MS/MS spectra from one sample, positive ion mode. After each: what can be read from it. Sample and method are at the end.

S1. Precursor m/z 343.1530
105.0333|0.888 C7H5O+
106.0383|0.089
163.0751|1.000 C10H11O2+
164.0781|0.110
341.2697|0.050
Assignment: Tentatively Di(propylene glycol) dibenzoate, CC(COCC(C)OC(=O)c1ccccc1)OC(=O)c1ccccc1 (C20H22O5, [M+H]+). It comes off at 546 s.
Structure candidates for C20H22O5 [M+H]+, most likely first: Di(propylene glycol) dibenzoate, CC(COCC(C)OC(=O)c1ccccc1)OC(=O)c1ccccc1 61%; 2-(2-benzoyloxypropoxy)propyl benzoate, CC(COC(=O)c1ccccc1)OCC(C)OC(=O)c1ccccc1 11%; 3-(3-benzoyloxypropoxy)propyl benzoate, O=C(OCCCOCCCOC(=O)c1ccccc1)c1ccccc1 10%; 2-(1-benzoyloxypropan-2-yloxy)propyl benzoate, CC(COC(=O)c1ccccc1)OC(C)COC(=O)c1ccccc1 9%; other 9%

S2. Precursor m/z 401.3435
81.0710|0.058 C6H9+
95.0867|0.111 C7H11+
105.0714|0.082 C8H9+
107.0862|0.074 C8H11+
109.1025|0.092 C8H13+
121.1020|0.071 C9H13+
123.1175|0.082 C9H15+
131.0857|0.049 C10H11+
133.1011|0.084 C10H13+
135.0807|0.052 C9H11O+
135.1164|0.060 C10H15+
145.1022|0.112 C11H13+
147.1190|0.076
157.1026|0.073 C12H13+
159.1165|0.143 C12H15+
163.1116|0.106 C11H15O+
171.1177|0.065 C13H15+
173.1340|0.076 C13H17+
175.1126|0.162 C12H15O+
201.1304|0.049
205.1962|0.050 C15H25+
207.2105|0.067 C15H27+
253.1973|0.054
365.3217|0.112 C27H41+
383.3306|0.280 C27H43O+
384.3338|0.083
399.3085|0.123
401.3424|1.000 C27H45O2+ precursor
Assignment: C27H45O2+; most likely C27H44O2 as [M+H]+. No structure assigned. Class: Steroids and steroid derivatives. A better scan would help confirm this. It comes off at 536 s.
Structure candidates for C27H44O2 [M+H]+, most likely first: 7-Oxocholesterol, CC(C)CCCC(C)C1CCC2C3C(=O)C=C4CC(O)CCC4(C)C3CCC12C 38%; CC(C)CCCC(C)C1CCC2C3C(=O)C=C4CCCC(O)C4(C)C3CCC12C 7%; alfacalcidol, C=C1C(=CC=C2CCCC3(C)C2CCC3C(C)CCCC(C)C)CC(O)CC1O 7%; CCCCCCCCC1CCC2C3C(=O)C=C4CC(O)CCC4(C)C3CCC12C 6%; other 42%

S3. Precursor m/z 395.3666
81.0705|0.258 C6H9+
91.0546|0.087 C7H7+
93.0699|0.137 C7H9+
95.0857|0.260 C7H11+
105.0704|0.194 C8H9+
107.0857|0.207 C8H11+
109.1012|0.278 C8H13+
117.0700|0.116 C9H9+
119.0855|0.150 C9H11+
121.1021|0.108 C9H13+
123.1175|0.157 C9H15+
131.0859|0.212 C10H11+
133.1013|0.360 C10H13+
135.1157|0.179 C10H15+
143.0839|0.105 C11H11+
145.1010|1.000 C11H13+
146.1039|0.114
147.1170|0.416 C11H15+
157.1004|0.217 C12H13+
159.1172|0.818 C12H15+
161.1320|0.192 C12H17+
163.1491|0.091 C12H19+
173.1319|0.276 C13H17+
175.1465|0.088 C13H19+
185.1335|0.150 C14H17+
199.1488|0.170 C15H19+
213.1638|0.143 C16H21+
395.3677|0.814 C29H47+ precursor
Assignment: Tentative composition C29H47+. Class: Steroids and steroid derivatives. It comes off at 555 s.
Structure candidates, most likely first: Ikshusterol, CCC(CCC(C)C1CCC2C3C(O)C=C4CC(O)CCC4(C)C3CCC12C)C(C)C as [M+H-2H2O]+ 19%; Stigmast-4-ene-3,6-diol, CCC(CCC(C)C1CCC2C3CC(O)C4=CC(O)CCC4(C)C3CCC12C)C(C)C as [M+H-2H2O]+ 4%; CCC(CCC(C)C1CCC2C3C=CC4=CC=CCC4(C)C3CCC12C)C(C)C as [M+H]+ 4%; other 73%

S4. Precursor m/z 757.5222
99.0803|0.010 C6H11O+
117.0911|0.050 C6H13O2+
157.1040|0.025
157.1213|0.016 C9H17O2+
175.1338|0.035
184.0727|0.009
186.1233|0.032 C11H17NNa+
215.1455|0.014
233.1738|0.018
313.2004|0.018
331.2073|0.017
371.2418|0.013
389.2505|0.037
445.2330|0.009
447.2945|0.042
448.2974|0.013
503.3195|0.009
505.3341|0.042
506.3370|0.014
563.3771|0.040
564.3829|0.012
621.4211|0.031
622.4238|0.011
679.4604|0.027
680.4667|0.012
737.5017|0.019
738.5069|0.010
757.5202|1.000 C42H75N2NaO6P+ precursor
Assignment: Tentative composition C42H75N2NaO6P+. Another ion of the same compound would help confirm this. It comes off at 565 s.

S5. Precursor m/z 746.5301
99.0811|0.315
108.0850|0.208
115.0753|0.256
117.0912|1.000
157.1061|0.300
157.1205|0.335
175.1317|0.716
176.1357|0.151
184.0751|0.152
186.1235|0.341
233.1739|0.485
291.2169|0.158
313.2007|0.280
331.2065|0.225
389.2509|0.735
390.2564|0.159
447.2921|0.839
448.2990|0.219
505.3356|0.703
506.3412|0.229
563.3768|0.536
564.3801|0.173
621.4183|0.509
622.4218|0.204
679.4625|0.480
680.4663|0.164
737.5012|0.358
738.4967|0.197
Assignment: Candidate ion formulas, none certain: C40H77NO9P+, score 0.18. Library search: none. It comes off at 564 s.

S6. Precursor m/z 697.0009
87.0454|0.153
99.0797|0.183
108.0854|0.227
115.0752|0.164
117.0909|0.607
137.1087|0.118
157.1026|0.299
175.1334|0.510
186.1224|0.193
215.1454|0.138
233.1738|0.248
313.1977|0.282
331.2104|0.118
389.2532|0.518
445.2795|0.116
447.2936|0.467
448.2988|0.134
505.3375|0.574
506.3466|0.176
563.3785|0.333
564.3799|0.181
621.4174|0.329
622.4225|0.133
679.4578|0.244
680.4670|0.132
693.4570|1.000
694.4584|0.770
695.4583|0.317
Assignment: By mass alone: 137.1087 C8H13N2+, 87.0454 C4H7O2+. No confident formula. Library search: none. It comes off at 543 s.

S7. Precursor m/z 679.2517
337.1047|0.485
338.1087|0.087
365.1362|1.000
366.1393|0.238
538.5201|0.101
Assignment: Candidate ion formulas, none certain: C40H39O10+, score 0.13. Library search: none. It comes off at 569 s.

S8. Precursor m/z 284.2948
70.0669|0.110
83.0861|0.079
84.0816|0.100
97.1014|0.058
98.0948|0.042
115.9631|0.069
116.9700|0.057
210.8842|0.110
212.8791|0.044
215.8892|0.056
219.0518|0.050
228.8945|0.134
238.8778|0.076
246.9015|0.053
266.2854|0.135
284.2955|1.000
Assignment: C18H38NO+; most likely C18H37NO as [M+H]+. No structure assigned. It comes off at 557 s.

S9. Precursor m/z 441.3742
95.0848|0.022 C7H11+
107.0848|0.016 C8H11+
109.1016|0.027 C8H13+
121.1016|0.029 C9H13+
123.1181|0.018 C9H15+
133.1021|0.025 C10H13+
135.0805|0.018 C9H11O+
135.1173|0.040 C10H15+
137.1329|0.022 C10H17+
149.0966|0.054 C10H13O+
149.1329|0.025 C11H17+
161.1334|0.019 C12H17+
173.1332|0.016 C13H17+
175.1491|0.015 C13H19+
177.1635|0.026 C13H21+
187.1486|0.018 C14H19+
189.1641|0.032 C14H21+
191.1790|0.024 C14H23+
205.1954|0.016 C15H25+
215.1796|0.021 C16H23+
233.1913|0.042 C16H25O+
235.1696|0.043 C15H23O2+
287.2378|0.106 C20H31O+
288.2398|0.026
423.3625|0.029 C30H47O+
438.3460|0.052
439.3508|0.022
441.3742|1.000 C30H49O2+ precursor
Assignment: Tentative composition C30H49O2+. A better scan would help confirm this. It comes off at 536 s.
Structure candidates for C30H48O2 [M+H]+, most likely first: 11-oxo-alpha-amyrin, CC1CCC2(C)CCC3(C)C(=CC(=O)C4C5(C)CCC(O)C(C)(C)C5CCC43C)C2C1C 12%; 11-oxo-beta-amyrin, CC1(C)CCC2(C)CCC3(C)C(=CC(=O)C4C5(C)CCC(O)C(C)(C)C5CCC43C)C2C1 10%; other 78%

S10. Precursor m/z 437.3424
95.0866|0.062 C7H11+
109.1009|0.036 C8H13+
121.1011|0.034 C9H13+
123.1177|0.048 C9H15+
135.0818|0.029 C9H11O+
135.1185|0.060 C10H15+
137.1343|0.047
149.0966|0.089 C10H13O+
149.1336|0.036 C11H17+
159.1155|0.033 C12H15+
171.1172|0.025 C13H15+
173.1328|0.027 C13H17+
175.1513|0.048
177.1618|0.050 C13H21+
189.1636|0.085 C14H21+
191.1784|0.058 C14H23+
213.1624|0.041 C16H21+
215.1766|0.026
233.1932|0.078
235.1704|0.084 C15H23O2+
247.2065|0.041 C17H27O+
261.2169|0.028
269.2278|0.029 C20H29+
287.2368|0.143 C20H31O+
303.2314|0.033 C20H31O2+
405.3556|0.028
423.3621|0.070
437.3425|1.000 C30H45O2+ precursor
Assignment: Ion formula C30H45O2+; adduct and structure open. Class: Prenol lipids. A better scan would help confirm this. It comes off at 537 s.
Structure candidates for C30H44O2 [M+H]+, most likely first: CC1CCC2(C)CCC3(C)C(=CC(=O)C4C5(C)C=CC(=O)C(C)(C)C5CCC43C)C2C1C (in silico) 5%; CC1(C)CCC2(C)CCC3(C)C(=CC(=O)C4C5(C)C=CC(=O)C(C)(C)C5CCC43C)C2C1 (in silico) 5%; other 90%

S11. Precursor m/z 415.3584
81.0696|0.085 C6H9+
95.0855|0.098 C7H11+
107.0860|0.067 C8H11+
109.1023|0.048 C8H13+
119.0850|0.064 C9H11+
121.0997|0.062 C9H13+
123.1158|0.046 C9H15+
135.1194|0.122
137.1313|0.046 C10H17+
147.0840|0.052
147.1153|0.093 C11H15+
149.1304|0.048
157.1023|0.107 C12H13+
159.1167|0.116 C12H15+
161.0974|0.066 C11H13O+
163.1139|0.058
175.1116|0.113 C12H15O+
217.1921|0.051
229.1547|0.049
379.3394|0.186 C28H43+
397.3463|0.202 C28H45O+
398.3492|0.066
413.3249|0.120
415.3568|1.000 C28H47O2+ precursor
Assignment: C28H47O2+; most likely C28H46O2 as [M+H]+. No structure assigned. It comes off at 551 s.
Structure candidates for C28H46O2 [M+H]+, most likely first: CC(C)C(C)CCC(C)C1CCC2C3C(C=O)=C4CC(O)CCC4(C)C3CCC12C 9%; C=C1C(=CC=C2CCCC3(C)C2CCC3C(C)CCC(C)C(C)C)CC(O)CC1O 6%; 7-Ketocampesterol, CC(C)C(C)CCC(C)C1CCC2C3C(=O)C=C4CC(O)CCC4(C)C3CCC12C 6%; CCC(CCCC1CCC2C3C(=O)C=C4CC(O)CCC4(C)C3CCC12C)C(C)C 4%; other 75%

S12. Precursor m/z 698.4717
99.0810|0.041 C6H11O+
115.0756|0.122 C6H11O2+
117.0921|0.071 C6H13O2+
133.0883|0.037
157.1050|0.032
175.1346|0.053 C9H19O3+
184.0705|0.026
291.2274|0.026
337.1040|0.045
389.2469|0.039 C20H38O5P+
401.2238|0.026
447.2918|0.029
621.4145|0.033
695.4756|0.047
696.4521|0.029
698.4719|1.000 C38H69NO8P+ precursor
Assignment: A weak lead: PC 30:4, C38H68NO8P, [M+H]+. A better scan would help confirm this. It comes off at 550 s.

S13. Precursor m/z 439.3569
107.0849|0.033 C8H11+
109.0999|0.051 C8H13+
121.1022|0.040 C9H13+
123.1162|0.069 C9H15+
133.1025|0.042 C10H13+
137.1318|0.046 C10H17+
145.1018|0.027 C11H13+
149.0966|0.075 C10H13O+
163.1484|0.028 C12H19+
175.1480|0.048 C13H19+
191.1784|0.052 C14H23+
219.1740|0.036 C15H23O+
233.1488|0.052
287.2344|0.139 C20H31O+
301.2181|0.049 C20H29O2+
422.3425|0.031
439.3565|1.000 C30H47O2+ precursor
Assignment: C30H47O2+; most likely C30H46O2 as [M+H]+. No structure assigned. Class: Prenol lipids. It comes off at 548 s.
Structure candidates for C30H46O2 [M+H]+, most likely first: CC1CCC2(C)CCC3(C)C(=CC(=O)C4C5(C)CCC(=O)C(C)(C)C5CCC43C)C2C1C 7%; Olean-12-ene-3,11-dione, CC1(C)CCC2(C)CCC3(C)C(=CC(=O)C4C5(C)CCC(=O)C(C)(C)C5CCC43C)C2C1 5%; other 88%

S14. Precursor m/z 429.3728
81.0698|0.057 C6H9+
95.0856|0.108 C7H11+
107.0847|0.048 C8H11+
109.1007|0.084 C8H13+
121.1005|0.047 C9H13+
123.1173|0.033 C9H15+
133.1015|0.045 C10H13+
135.1165|0.056 C10H15+
145.1003|0.055 C11H13+
147.1157|0.060 C11H15+
149.0956|0.035 C10H13O+
149.1328|0.036 C11H17+
157.1008|0.074 C12H13+
159.1167|0.103 C12H15+
161.0952|0.039 C11H13O+
163.1118|0.040 C11H15O+
163.1478|0.038 C12H19+
173.1324|0.056 C13H17+
175.1119|0.174 C12H15O+
177.1268|0.036 C12H17O+
189.1286|0.032 C13H17O+
201.1639|0.033 C15H21+
229.1582|0.033 C16H21O+
253.1953|0.052
393.3526|0.097 C29H45+
411.3619|0.241 C29H47O+
412.3669|0.066
429.3729|1.000 C29H49O2+ precursor
Assignment: [M+H]+ of C29H48O2; a weak lead is CCC(CCC(C)C1CCC2C3C(=O)C=C4CC(O)CCC4(C)C3CCC12C)C(C)C or something close to it. Class: Steroids and steroid derivatives. It comes off at 567 s.
Structure candidates for C29H48O2 [M+H]+, most likely first: CCC(CCC(C)C1CCC2C3C(=O)C=C4CC(O)CCC4(C)C3CCC12C)C(C)C 24%; 6alpha-hydroxystigmast-4-en-3-one, CCC(CCC(C)C1CCC2C3CC(O)C4=CC(=O)CCC4(C)C3CCC12C)C(C)C 10%; CCC(CCC(C)C1CCC2C3C(C=O)=C4CC(O)CCC4(C)C3CCC12C)C(C)C 5%; other 61%

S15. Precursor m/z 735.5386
79.0662|0.146
87.0445|0.518 C4H7O2+
97.0650|0.126 C6H9O+
99.0808|0.404 C6H11O+
101.0979|0.124
108.0862|0.843
115.0754|0.735 C6H11O2+
117.0914|1.000 C6H13O2+
118.0958|0.116
135.1016|0.077 C6H15O3+
137.1067|0.319 C8H13N2+
157.1229|0.642 C9H17O2+
166.1276|0.168
175.1322|0.836 C9H19O3+
184.0724|0.252 C5H15NO4P+
233.1743|0.327
282.2796|0.178 C18H36NO+
283.2832|0.073
291.2177|0.125
337.1114|0.085
349.2625|0.078
367.2699|0.131
425.3089|0.091
554.5088|0.219
555.5255|0.104
621.4257|0.078 C36H62O6P+
732.4896|0.079
733.4879|0.116
Assignment: Tentative composition C42H76N2O6P+. A better scan would help confirm this. It comes off at 568 s.

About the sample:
Sample origin: Homo sapiens
MS platform: maXis
Study design: Untargeted metabolomics of late preterm infants sampled at three body sites: skin, oral cavity and stool. The design compares the metabolite profiles of the body sites, with solvent and swab blanks and standard mixes as controls.
Preparation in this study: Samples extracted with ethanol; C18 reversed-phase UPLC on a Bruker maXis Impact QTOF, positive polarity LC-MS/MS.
Clinical group: healthy late preterm infant
Material: feces
Method: C18 RP-UPLC maXis Impact positive mode
Keywords: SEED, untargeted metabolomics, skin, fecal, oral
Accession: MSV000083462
